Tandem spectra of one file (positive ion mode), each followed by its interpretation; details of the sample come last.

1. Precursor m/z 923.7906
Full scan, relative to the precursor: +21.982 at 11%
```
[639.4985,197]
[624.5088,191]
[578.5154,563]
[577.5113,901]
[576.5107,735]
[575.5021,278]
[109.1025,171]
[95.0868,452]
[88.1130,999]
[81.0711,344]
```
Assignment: Ion formula C59H104NO6+; adduct and structure open. Class: Glycerolipids. What was isolated is the M+1 isotope of that ion. Confidence 0.90. tR 16.2 min. Energy setting: 25.

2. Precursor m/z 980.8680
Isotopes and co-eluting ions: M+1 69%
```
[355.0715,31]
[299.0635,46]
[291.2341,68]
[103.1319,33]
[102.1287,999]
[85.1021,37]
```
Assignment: Tentative composition C63H114NO6+. Confidence 0.81. tR 16.2 min. Energy setting: 25.
Peaks:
291.2341 C19H31O2+

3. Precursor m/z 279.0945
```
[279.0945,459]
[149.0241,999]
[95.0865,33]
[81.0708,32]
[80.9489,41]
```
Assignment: Ion formula C18H16OP+; adduct and structure open. Much of the strong signal is not assigned to this ion. The spectrum may be mixed. tR 16.2 min. Energy setting: 25.

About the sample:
Species: Mus musculus
Instrument: Thermo Q Exactive Plus Orbitrap
Sample metadata: method: positive mode, reversed phase C18; treatment: normal diet; genotype: LBP overexpression knock-in (LBP KI/KI); time: 16 weeks; material: liver; chromatography: Reversed phase; ACQUITY UPLC CSH C18 (100 x 2.1mm,1.7um)
Project: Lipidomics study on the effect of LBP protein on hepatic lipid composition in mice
